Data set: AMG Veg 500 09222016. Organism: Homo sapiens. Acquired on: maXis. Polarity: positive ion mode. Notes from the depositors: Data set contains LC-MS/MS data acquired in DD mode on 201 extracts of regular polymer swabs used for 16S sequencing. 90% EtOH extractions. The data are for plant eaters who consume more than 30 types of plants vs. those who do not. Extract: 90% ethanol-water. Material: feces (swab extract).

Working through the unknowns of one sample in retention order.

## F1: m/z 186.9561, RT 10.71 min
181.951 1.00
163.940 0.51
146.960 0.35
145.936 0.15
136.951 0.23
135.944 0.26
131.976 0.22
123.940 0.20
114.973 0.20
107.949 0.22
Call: Reads as inorganic or metal-containing ion.

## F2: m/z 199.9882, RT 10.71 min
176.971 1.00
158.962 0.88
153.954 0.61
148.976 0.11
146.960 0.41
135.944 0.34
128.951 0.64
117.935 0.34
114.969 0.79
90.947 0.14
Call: Reads as inorganic or metal-containing ion.

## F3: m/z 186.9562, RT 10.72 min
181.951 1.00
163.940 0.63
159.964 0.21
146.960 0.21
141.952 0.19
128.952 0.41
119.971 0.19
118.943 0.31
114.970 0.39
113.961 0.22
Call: Reads as inorganic or metal-containing ion.

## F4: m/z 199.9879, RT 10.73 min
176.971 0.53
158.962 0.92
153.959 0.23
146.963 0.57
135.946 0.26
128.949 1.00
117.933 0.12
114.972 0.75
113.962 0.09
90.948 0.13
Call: Reads as inorganic or metal-containing ion.

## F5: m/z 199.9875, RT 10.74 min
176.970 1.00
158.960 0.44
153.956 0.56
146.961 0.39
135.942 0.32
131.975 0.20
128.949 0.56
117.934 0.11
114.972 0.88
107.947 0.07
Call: Reads as inorganic or metal-containing ion.

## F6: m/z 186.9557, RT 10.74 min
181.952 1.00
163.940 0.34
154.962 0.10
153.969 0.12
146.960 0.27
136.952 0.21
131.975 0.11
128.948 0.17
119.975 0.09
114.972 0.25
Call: Reads as inorganic or metal-containing ion.

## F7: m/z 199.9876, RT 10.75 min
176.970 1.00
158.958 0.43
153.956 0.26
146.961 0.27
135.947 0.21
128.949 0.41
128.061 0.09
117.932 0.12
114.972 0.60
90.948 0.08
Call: Reads as inorganic or metal-containing ion.

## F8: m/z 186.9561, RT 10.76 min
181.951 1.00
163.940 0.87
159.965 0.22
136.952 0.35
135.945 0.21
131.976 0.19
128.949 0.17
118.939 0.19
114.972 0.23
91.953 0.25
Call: Reads as inorganic or metal-containing ion.

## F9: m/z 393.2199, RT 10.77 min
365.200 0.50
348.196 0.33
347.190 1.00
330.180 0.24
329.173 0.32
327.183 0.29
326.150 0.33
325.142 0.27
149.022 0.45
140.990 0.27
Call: Formula: undetermined. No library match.

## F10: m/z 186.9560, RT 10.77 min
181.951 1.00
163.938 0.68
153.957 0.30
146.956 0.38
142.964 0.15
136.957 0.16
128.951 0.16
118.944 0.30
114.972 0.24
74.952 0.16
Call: Reads as inorganic or metal-containing ion.

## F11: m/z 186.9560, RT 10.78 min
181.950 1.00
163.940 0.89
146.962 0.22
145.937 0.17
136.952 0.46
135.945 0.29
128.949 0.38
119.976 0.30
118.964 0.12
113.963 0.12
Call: Reads as inorganic or metal-containing ion.

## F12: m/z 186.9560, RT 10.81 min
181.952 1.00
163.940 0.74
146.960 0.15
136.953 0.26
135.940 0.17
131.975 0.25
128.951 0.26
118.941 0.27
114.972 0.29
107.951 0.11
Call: Reads as inorganic or metal-containing ion.

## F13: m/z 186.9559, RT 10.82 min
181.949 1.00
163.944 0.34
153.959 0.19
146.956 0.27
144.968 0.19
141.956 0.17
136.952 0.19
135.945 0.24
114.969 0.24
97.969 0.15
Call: Reads as inorganic or metal-containing ion.

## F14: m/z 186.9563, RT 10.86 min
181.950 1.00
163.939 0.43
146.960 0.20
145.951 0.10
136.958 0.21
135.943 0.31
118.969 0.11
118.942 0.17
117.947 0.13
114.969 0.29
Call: Reads as inorganic or metal-containing ion.

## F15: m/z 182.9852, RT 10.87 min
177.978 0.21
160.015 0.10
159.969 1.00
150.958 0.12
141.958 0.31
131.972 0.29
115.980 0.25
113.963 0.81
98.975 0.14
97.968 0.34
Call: Reads as inorganic or metal-containing ion.
